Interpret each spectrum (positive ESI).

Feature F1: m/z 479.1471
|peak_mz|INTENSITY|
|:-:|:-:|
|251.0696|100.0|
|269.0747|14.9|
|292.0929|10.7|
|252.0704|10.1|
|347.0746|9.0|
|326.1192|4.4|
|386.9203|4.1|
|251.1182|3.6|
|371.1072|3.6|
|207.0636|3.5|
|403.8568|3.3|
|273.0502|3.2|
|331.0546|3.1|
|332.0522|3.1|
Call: Ion formula C28H24NaO6+; adduct and structure open. This scan alone may not settle the call. (p = 0.97). RT 2.9 min.

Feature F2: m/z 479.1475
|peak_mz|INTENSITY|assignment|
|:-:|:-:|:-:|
|251.0685|100.0||
|269.0794|34.2||
|252.0712|15.3||
|378.1135|7.3||
|250.9618|7.2||
|337.0464|5.9||
|229.0850|5.8||
|270.0804|5.8||
|173.0826|5.3||
|85.0312|5.1||
|303.0602|5.1|C17H12NaO4+|
|351.1375|5.1||
|430.7698|5.1||
|443.1170|5.1||
Call: Ion formula C28H24NaO6+; adduct and structure open. This scan alone may not settle the call. (p = 0.97). RT 3.0 min.

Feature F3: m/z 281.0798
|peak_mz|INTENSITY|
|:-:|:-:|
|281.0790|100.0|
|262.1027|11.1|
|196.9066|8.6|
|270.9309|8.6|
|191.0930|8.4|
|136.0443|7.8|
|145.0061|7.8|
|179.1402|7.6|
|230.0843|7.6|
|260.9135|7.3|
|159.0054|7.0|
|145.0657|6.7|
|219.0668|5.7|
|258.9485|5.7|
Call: Ion formula probably C15H14NaO4+. This ion alone may not settle the call. RT 3.0 min.

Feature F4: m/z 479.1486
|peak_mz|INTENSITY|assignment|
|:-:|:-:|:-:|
|251.0678|100.0||
|269.0796|36.5||
|163.0399|20.1|C9H7O3+|
|252.0697|14.8||
|231.0680|6.1||
|151.0393|6.0|C8H7O3+|
|257.0650|5.4||
|253.0739|4.7||
|292.0940|4.6||
|251.9147|4.4||
|269.1367|4.3||
|375.1450|4.3||
|389.8915|4.2||
|403.8728|4.2||
Call: Ion formula C28H24NaO6+; adduct and structure open. This scan alone may not settle the call. (p = 0.95). RT 3.0 min.

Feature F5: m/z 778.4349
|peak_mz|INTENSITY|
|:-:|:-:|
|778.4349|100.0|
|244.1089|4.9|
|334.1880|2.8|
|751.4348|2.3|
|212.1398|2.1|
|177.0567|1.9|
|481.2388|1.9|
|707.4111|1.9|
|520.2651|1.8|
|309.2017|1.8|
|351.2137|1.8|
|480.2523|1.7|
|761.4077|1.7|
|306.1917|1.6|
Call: Neutral losses: NH3 to 761.4077. RT 3.0 min.

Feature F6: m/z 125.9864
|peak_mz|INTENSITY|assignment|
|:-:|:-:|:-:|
|84.9599|100.0|CH3Cl2+|
|102.9707|18.1||
|116.0151|11.0||
Call: Ion formula probably C3H6Cl2N+. This scan alone may not settle the call. (p = 0.70). RT 3.0 min.

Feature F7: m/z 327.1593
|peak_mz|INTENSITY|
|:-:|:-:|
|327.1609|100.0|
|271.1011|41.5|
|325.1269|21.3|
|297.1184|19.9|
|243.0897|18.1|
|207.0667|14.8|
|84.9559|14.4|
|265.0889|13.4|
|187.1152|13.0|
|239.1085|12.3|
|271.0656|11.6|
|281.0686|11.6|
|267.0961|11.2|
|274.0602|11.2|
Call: Ion formula probably C20H23O4+. This scan alone may not settle the call. Some main peaks are unassigned, so the spectrum may be mixed. RT 3.0 min.

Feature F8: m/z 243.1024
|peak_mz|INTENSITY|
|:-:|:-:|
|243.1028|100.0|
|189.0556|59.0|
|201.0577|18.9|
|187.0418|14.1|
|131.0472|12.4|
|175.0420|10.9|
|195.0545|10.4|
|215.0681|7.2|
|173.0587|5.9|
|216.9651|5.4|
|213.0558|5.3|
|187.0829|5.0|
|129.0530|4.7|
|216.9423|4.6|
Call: Ion formula C15H15O3+; adduct and structure open. RT 3.2 min.

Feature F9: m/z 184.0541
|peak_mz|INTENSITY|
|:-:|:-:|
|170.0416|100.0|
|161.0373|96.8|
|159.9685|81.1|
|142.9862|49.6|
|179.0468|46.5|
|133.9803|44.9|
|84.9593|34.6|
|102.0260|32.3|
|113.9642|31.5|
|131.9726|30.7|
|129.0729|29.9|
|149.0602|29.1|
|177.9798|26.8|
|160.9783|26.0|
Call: Not annotated. RT 3.3 min.

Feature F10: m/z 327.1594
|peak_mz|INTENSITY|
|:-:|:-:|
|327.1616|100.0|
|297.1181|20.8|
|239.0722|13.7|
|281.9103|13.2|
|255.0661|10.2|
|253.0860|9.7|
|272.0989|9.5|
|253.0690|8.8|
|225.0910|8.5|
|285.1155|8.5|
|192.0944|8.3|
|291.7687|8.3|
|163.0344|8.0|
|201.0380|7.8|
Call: Ion formula probably C20H23O4+. RT 3.3 min.

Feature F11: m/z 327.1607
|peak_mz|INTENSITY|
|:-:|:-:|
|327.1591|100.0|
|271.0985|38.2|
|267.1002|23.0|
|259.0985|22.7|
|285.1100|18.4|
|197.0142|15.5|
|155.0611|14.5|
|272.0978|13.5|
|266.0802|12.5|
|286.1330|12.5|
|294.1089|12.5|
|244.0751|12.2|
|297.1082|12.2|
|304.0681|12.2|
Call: Ion formula C20H23O4+; adduct and structure open. This scan alone may not settle the call. RT 3.3 min.

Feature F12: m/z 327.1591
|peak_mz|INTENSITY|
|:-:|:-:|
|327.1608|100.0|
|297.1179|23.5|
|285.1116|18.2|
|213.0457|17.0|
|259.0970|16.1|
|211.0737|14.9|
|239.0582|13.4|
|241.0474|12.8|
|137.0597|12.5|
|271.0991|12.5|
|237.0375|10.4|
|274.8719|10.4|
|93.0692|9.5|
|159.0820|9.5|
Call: Ion formula probably C20H23O4+. RT 3.3 min.

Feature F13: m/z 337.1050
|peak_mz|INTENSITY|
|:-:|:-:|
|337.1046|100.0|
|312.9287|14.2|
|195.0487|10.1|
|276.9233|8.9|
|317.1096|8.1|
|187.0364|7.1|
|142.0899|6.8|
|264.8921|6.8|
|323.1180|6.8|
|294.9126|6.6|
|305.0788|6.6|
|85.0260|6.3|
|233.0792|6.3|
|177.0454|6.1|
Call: Ion formula probably C20H17O5+. This scan alone may not settle the call. RT 3.4 min.

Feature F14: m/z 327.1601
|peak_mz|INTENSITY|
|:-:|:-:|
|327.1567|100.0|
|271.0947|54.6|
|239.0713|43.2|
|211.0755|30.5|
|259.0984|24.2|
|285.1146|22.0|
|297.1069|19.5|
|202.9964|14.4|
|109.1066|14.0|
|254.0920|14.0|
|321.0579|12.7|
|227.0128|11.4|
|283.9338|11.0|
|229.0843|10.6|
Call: Ion formula probably C20H23O4+. RT 3.4 min.

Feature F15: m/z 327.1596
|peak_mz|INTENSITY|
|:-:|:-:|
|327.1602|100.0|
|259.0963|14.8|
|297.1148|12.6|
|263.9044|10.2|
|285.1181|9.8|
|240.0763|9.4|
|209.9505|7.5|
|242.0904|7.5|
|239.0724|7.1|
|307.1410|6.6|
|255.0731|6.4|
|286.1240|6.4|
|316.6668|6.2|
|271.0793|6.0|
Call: Ion formula probably C20H23O4+. RT 3.4 min.

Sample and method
Sample origin: Citrus sinensis
MS platform: maXis 4G
Preparation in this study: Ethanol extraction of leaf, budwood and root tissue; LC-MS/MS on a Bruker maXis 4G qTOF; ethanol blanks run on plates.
Health: Sick
Strain: Parson Brown scion
Disease rating: 4
Extract: ethanol
Material: Budwood
Genotype: rootstock Sour Orange
Setting: orchard grove
Dataset: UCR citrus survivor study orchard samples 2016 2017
